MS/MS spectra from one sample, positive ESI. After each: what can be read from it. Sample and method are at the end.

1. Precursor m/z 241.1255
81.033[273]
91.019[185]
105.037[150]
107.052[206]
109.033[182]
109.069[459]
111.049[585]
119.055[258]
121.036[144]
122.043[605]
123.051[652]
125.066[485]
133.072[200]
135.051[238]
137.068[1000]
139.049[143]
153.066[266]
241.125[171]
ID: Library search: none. No confident formula. Low-mass fragments fit 81.033 C5H5O+. Retention time: 158 s.

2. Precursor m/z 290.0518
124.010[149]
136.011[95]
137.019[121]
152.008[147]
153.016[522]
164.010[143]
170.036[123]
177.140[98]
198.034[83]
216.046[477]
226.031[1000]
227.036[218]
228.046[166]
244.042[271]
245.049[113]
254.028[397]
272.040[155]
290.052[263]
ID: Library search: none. No confident formula. Neutral losses: H2O to 272.040. Retention time: 184 s.

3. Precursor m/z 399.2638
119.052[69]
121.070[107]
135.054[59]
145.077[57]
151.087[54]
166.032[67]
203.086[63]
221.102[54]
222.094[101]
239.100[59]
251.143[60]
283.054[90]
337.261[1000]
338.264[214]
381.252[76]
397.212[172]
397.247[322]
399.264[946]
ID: Best ion formula, uncertain: C24H35N2O3+. This scan alone may not settle the call. Retention time: 199 s.

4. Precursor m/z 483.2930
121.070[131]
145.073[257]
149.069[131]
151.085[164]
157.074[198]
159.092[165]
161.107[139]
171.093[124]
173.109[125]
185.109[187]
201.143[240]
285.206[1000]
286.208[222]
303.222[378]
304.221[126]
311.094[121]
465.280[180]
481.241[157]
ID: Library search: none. No confident formula. Low-mass fragments fit 161.107 C10H13N2+, 159.092 C10H11N2+. Often a marker: 159.092 (tryptophan immonium); isomers are possible. Retention time: 212 s.

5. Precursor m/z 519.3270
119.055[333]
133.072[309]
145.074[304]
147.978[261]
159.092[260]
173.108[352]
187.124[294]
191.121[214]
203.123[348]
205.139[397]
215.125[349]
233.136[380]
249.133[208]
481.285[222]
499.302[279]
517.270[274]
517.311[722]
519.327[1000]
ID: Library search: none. No confident formula. Low-mass fragments fit 159.092 C10H11N2+. Often a marker: 159.092 (tryptophan immonium); isomers are possible. Retention time: 223 s.

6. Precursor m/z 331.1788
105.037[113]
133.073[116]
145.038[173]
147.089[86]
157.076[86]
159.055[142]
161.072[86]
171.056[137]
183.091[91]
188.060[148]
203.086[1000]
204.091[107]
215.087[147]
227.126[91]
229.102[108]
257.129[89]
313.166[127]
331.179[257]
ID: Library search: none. Formula candidates: C15H28N2O4P+, score 0.58. If right, neutral C15H27N2O4P, [M+H]+. Assuming C15H28N2O4P+: peaks explained: 257.129 C13H22O3P+, 183.091 C12H11N2+, 159.055 C9H7N2O+, 157.076 C10H9N2+. Retention time: 240 s.

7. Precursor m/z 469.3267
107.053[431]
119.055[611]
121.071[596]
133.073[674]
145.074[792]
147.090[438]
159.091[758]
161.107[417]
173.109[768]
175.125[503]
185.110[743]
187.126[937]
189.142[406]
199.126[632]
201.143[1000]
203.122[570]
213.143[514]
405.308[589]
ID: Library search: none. No confident formula. Retention time: 241 s.

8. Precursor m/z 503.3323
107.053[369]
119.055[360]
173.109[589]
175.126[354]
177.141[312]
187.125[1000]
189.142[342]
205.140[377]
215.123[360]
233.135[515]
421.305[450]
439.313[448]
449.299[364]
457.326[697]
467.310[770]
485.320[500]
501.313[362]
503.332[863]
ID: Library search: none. No confident formula. Neutral losses: H2O to 485.320, 2 H2O to 467.310, CH2O2 to 457.326, 3 H2O to 449.299. Retention time: 249 s.

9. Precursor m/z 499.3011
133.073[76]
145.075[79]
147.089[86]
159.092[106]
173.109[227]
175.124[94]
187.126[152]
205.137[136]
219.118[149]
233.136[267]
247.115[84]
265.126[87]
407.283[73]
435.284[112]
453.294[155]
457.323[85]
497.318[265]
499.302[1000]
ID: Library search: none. No confident formula. Neutral losses: CH2O2 to 453.294, CH2O2 + H2O to 435.284. Low-mass fragments fit 159.092 C10H11N2+. Often a marker: 159.092 (tryptophan immonium); isomers are possible. Retention time: 251 s.

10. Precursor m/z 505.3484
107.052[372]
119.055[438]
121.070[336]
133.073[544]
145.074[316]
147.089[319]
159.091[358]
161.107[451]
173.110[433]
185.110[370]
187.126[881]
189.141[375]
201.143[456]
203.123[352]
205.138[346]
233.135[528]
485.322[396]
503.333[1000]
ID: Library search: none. No confident formula. Low-mass fragments fit 161.107 C10H13N2+. Retention time: 253 s.

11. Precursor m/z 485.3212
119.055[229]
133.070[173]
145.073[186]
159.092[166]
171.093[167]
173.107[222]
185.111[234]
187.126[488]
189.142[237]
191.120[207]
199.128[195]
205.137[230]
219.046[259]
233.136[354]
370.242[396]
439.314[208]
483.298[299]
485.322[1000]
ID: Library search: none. No confident formula. Neutral losses: CH2O2 to 439.314. Low-mass fragments fit 173.107 C11H13N2+, 159.092 C10H11N2+. Often a marker: 159.092 (tryptophan immonium); isomers are possible. Retention time: 259 s.

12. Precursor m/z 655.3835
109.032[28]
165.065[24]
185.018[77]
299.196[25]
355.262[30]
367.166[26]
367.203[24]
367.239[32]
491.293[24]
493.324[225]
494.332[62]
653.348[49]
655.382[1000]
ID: Best ion formula, uncertain: C36H56NaO9+. This scan alone may not settle the call. Retention time: 259 s.

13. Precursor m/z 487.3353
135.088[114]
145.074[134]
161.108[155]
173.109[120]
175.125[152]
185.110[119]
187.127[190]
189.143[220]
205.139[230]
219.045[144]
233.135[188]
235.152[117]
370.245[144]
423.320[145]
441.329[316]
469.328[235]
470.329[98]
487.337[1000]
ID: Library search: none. No confident formula. Neutral losses: CH2O2 to 441.329. Retention time: 261 s.

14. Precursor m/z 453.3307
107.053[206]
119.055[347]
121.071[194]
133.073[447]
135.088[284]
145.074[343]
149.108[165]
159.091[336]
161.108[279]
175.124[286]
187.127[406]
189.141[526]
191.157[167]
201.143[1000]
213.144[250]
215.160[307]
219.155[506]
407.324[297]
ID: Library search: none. No confident formula. Neutral losses: CH2O2 to 407.324. Low-mass fragments fit 161.108 C10H13N2+. Retention time: 268 s.

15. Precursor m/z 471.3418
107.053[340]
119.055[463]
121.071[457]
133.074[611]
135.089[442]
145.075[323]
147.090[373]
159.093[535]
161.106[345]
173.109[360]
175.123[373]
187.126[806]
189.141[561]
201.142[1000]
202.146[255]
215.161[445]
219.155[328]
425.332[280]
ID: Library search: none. No confident formula. Retention time: 279 s.

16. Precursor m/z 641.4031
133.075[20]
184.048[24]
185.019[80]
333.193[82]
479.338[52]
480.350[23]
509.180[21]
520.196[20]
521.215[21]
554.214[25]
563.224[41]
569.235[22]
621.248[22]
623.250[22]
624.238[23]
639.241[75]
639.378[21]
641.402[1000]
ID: Best ion formula, uncertain: C36H58NaO8+. This scan alone may not settle the call. Retention time: 294 s.

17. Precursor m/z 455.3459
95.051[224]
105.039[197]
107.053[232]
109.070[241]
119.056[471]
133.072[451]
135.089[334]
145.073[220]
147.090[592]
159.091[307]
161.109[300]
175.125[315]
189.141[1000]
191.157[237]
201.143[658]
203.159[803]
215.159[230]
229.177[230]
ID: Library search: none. No confident formula. Retention time: 300 s.

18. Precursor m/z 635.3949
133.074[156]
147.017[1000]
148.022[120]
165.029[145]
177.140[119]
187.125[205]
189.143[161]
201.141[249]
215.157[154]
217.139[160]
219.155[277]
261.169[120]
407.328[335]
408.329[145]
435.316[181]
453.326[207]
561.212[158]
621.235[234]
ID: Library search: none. No confident formula. Retention time: 302 s.

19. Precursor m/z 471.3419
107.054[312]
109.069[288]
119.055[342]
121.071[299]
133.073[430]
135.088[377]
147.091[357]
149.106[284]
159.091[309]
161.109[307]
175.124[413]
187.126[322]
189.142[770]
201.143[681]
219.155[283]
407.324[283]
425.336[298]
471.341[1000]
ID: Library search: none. No confident formula. Neutral losses: CH2O2 to 425.336, CH2O2 + H2O to 407.324. Low-mass fragments fit 159.091 C10H11N2+. Often a marker: 159.091 (tryptophan immonium); isomers are possible. Retention time: 305 s.

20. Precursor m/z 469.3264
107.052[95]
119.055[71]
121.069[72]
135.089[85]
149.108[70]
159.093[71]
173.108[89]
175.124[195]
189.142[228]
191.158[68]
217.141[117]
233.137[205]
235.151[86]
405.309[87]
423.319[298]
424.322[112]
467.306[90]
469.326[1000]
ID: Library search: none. No confident formula. Neutral losses: CH2O2 to 423.319, CH2O2 + H2O to 405.309. Low-mass fragments fit 149.108 C9H13N2+. Retention time: 324 s.

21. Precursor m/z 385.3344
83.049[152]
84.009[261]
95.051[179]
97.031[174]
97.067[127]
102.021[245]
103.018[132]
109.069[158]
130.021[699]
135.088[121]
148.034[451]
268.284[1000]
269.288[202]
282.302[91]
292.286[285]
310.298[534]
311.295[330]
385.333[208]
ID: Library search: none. No confident formula. Low-mass fragments fit 83.049 C5H7O+. Retention time: 327 s.

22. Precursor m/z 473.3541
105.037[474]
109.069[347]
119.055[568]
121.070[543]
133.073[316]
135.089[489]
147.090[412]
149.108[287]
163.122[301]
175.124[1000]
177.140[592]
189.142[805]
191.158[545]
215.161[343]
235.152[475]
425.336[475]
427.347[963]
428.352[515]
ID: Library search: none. No confident formula. Neutral losses: CH2O2 to 427.347. Low-mass fragments fit 163.122 C10H15N2+, 149.108 C9H13N2+. Retention time: 331 s.

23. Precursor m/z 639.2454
184.051[577] [C10H6N3O+]
187.014[112]
465.183[149] [C32H23N3O+•]
479.198[138] [C33H25N3O+•]
480.212[177] [C26H30N3O6+]
497.383[131]
506.196[105] [C32H28NO5+]
517.225[133] [C34H31NO4+•]
535.229[252]
536.238[119]
552.237[597] [C34H34NO6+ loss of CHN3O2]
553.238[228]
561.214[181] [C33H29N4O5+ loss of C2H6O3]
579.225[442] [C33H31N4O6+ loss of C2H4O2]
580.229[238]
621.231[414]
622.241[174] [C35H34N4O7+•]
639.245[1000] [C35H35N4O8+ precursor]
ID: C35H35N4O8+; most likely C35H34N4O8 as [M+H]+. No structure assigned. Confidence 0.76. Retention time: 336 s.

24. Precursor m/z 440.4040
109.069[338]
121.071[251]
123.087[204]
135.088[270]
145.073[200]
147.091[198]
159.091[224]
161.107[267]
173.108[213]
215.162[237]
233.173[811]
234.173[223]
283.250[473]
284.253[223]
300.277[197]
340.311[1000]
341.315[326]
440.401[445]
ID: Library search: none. No confident formula. Low-mass fragments fit 173.108 C11H13N2+, 161.107 C10H13N2+, 159.091 C10H11N2+. Often a marker: 159.091 (tryptophan immonium); isomers are possible. Retention time: 336 s.

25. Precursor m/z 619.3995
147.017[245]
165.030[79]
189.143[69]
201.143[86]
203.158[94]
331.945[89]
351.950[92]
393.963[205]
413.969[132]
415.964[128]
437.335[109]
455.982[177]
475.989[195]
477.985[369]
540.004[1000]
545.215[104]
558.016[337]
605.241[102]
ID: Best ion formula, uncertain: C39H55O6+. This spectrum alone may not be enough to confirm it. Much of the strong signal is not assigned to this ion. Retention time: 337 s.

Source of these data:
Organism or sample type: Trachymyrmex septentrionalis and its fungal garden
Mass spectrometer: impact HD
Study design: Extracts of Trachymyrmex septentrionalis fungus gardens were collected on sampling trips in New Jersey (2017) and North Carolina (2019) and profiled by LC-MS/MS. The design is observational, comparing sampling region and garden chamber, with blanks, QC and standards included.
Sample metadata: latitude and longitude as deposited: 35.86 N, 78.76 W; material: fungus garden; extract: dichloromethane:methanol 2:1
Study: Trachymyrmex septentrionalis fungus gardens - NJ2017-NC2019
